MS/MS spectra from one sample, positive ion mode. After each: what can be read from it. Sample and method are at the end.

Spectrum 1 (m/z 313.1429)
top: 91.0549 [C7H7+], 149.0226 [C8H5O3+]
high: 205.0847 [C12H13O3+], 313.1450 [precursor]
low: 147.1141, 239.0692, 281.2393, 295.2561
Annotation: [M+H]+ of C19H20O4; probably Benzyl butyl phthalate, CCCCOC(=O)c1ccccc1C(=O)OCc1ccccc1 or a near isomer. Likely class: Benzene and substituted derivatives. It comes off at 84 s.
Candidates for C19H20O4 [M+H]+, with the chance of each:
- 0.45 Benzyl butyl phthalate, CCCCOC(=O)c1ccccc1C(=O)OCc1ccccc1
- 0.55 something else

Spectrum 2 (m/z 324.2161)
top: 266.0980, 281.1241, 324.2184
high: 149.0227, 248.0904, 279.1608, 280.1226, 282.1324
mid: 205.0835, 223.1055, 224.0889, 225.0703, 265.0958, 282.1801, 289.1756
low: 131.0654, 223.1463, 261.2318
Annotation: Likely calcium adduct ion: CaC12H34N3O4+. It comes off at 85 s.

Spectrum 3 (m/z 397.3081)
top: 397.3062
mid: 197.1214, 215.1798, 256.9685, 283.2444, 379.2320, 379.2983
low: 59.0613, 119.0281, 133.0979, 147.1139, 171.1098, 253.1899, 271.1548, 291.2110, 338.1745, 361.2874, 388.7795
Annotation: Mass differences fit H2O to 379.2983, 2 H2O to 361.2874. It comes off at 86 s.

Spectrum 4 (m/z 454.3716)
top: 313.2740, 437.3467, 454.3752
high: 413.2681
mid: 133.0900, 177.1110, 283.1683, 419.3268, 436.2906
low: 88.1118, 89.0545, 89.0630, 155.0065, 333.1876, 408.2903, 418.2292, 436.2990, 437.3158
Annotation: Best ion formula, uncertain: C23H52NO7+. It comes off at 87 s.

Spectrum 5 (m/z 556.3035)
top: 415.2835 [C26H39O4+], 556.3021 [precursor]
mid: 371.2263
low: 133.0841, 356.2919, 539.4180
Annotation: Best ion formula, uncertain: C28H47NO8P+. Likely class: Glycerophospholipids. It comes off at 88 s.

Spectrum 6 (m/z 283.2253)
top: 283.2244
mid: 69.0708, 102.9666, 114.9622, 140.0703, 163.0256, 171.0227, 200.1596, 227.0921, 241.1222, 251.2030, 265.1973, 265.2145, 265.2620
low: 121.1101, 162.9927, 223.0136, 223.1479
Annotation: Mass differences fit H2O to 265.2145. It comes off at 89 s.

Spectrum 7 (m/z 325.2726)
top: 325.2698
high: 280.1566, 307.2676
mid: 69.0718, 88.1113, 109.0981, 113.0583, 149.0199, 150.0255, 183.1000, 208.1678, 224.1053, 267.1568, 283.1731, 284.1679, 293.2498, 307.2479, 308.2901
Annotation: Small ions: 88.1113 C5H14N+. It comes off at 89 s.

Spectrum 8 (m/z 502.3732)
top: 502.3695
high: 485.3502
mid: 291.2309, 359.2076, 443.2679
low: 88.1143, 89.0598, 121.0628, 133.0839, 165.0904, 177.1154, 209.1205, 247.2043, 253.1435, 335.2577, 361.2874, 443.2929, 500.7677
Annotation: Small ions: 89.0598 C4H9O2+. It comes off at 93 s.

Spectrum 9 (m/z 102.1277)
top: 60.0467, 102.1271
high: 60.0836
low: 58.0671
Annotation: Best ion formula, uncertain: C6H16N+. It comes off at 94 s.

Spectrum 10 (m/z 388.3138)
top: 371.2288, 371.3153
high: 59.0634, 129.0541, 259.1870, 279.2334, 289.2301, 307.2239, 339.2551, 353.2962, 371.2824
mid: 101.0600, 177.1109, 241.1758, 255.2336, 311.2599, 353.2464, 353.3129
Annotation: Small ions: 101.0600 C5H9O2+. It comes off at 95 s.

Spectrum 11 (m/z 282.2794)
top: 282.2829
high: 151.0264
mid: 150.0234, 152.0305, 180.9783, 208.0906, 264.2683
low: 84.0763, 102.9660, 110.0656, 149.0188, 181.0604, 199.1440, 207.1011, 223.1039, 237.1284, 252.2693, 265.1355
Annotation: Mass differences fit H2O to 264.2683, CH2O to 252.2693. It comes off at 96 s.

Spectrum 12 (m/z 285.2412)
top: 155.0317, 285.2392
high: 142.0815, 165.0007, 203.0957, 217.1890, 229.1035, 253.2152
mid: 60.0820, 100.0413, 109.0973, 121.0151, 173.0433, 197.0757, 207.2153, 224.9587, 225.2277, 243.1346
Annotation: Best ion formula, uncertain: C17H33O3+. This scan alone may not settle the call. It comes off at 96 s.

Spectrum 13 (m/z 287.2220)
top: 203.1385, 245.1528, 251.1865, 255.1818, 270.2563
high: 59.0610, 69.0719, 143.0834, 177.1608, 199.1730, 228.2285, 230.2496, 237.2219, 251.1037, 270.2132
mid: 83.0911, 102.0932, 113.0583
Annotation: Best ion formula, uncertain: C16H31O4+. This scan alone may not settle the call. It comes off at 96 s.

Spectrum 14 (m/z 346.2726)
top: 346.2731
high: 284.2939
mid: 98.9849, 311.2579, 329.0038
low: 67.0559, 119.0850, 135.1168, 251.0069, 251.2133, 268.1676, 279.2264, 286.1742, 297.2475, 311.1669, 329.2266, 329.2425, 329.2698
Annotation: Best ion formula, uncertain: C22H36NO2+. This scan alone may not settle the call. It comes off at 97 s.

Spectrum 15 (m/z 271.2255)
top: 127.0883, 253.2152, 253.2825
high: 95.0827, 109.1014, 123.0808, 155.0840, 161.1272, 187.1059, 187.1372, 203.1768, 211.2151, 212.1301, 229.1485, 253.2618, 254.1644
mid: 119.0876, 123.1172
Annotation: Mass differences fit H2O to 253.2152. Small ions: 123.1172 C9H15+, 109.1014 C8H13+. It comes off at 99 s.

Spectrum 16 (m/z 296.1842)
top: 149.0231 [C8H5O3+]
high: 205.0859, 279.1597 [C16H23O4+]
low: 121.0286
Annotation: [M+NH4]+ of C16H22O4; probably Dibutyl phthalate, CCCCOC(=O)c1ccccc1C(=O)OCCCC or a near isomer. Likely class: Benzene and substituted derivatives. It comes off at 99 s.
Candidates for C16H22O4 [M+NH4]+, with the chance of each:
- 0.45 Dibutyl phthalate, CCCCOC(=O)c1ccccc1C(=O)OCCCC
- 0.03 Diisobutyl phthalate, CC(C)COC(=O)c1ccccc1C(=O)OCC(C)C
- 0.52 something else

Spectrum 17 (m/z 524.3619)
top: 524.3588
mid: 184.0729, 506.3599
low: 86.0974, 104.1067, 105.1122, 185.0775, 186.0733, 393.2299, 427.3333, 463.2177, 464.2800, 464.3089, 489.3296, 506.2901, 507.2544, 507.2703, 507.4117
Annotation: The ion is C26H53NO7P+. Likely class: Glycerophospholipids. The selected precursor is its M+2 isotope peak. It comes off at 101 s.

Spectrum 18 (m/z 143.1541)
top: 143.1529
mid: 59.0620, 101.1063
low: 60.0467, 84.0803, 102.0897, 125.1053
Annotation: Ion C8H19N2+, likely [M+H]+ of C8H18N2; structure open. It comes off at 101 s.

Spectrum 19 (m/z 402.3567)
top: 283.2627 [C18H35O2+], 402.3547 [precursor]
high: 343.1920
mid: 59.0619, 267.2654, 303.2346, 307.2610 [C20H35O2+], 321.2456, 353.2720, 353.2979, 367.2873, 385.2076, 385.2842, 385.3136
low: 127.1136, 247.1379, 293.2579, 367.3325
Annotation: Best ion formula, uncertain: C23H48NO4+. This scan alone may not settle the call. It comes off at 103 s.

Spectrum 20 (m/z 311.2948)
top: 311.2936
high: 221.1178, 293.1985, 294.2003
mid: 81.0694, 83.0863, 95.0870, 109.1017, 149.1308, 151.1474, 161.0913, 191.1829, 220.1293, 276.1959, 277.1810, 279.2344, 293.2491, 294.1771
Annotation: Best ion formula, uncertain: C20H39O2+. It comes off at 107 s.

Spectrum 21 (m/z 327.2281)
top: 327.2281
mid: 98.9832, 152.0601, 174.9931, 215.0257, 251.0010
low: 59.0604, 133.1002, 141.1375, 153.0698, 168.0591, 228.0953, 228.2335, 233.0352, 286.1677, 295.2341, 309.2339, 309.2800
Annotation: Best ion formula, uncertain: C20H32NaO2+. Another ion of the same compound would help confirm this. It comes off at 107 s.

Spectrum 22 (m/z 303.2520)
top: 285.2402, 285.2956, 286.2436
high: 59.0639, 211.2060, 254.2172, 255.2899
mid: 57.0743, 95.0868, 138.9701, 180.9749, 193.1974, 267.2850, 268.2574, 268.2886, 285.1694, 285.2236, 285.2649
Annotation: The ion is C17H35O4+. This scan alone may not settle the call. It comes off at 109 s.

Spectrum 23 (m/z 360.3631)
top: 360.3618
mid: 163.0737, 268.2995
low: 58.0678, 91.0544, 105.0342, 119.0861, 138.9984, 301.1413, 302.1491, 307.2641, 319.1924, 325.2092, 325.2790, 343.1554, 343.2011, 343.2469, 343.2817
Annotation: The ion is C25H46N+. It comes off at 110 s.

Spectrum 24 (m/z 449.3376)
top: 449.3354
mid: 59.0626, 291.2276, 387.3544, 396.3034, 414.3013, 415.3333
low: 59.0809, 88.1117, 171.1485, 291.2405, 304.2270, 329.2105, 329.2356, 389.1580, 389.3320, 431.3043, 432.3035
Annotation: Best ion formula, uncertain: C26H45N2O4+. It comes off at 111 s.

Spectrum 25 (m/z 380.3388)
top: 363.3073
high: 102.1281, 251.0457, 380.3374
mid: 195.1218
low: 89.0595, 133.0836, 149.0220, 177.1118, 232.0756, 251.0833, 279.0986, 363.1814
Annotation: The ion is C20H46NO5+. This scan alone may not settle the call. It comes off at 112 s.

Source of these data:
Organism or sample type: Mus musculus
Sample: method: QTOF positive mode; material: macrophages; treatment: adipocyte conditioned medium, BSA; genotype: wild type
Study: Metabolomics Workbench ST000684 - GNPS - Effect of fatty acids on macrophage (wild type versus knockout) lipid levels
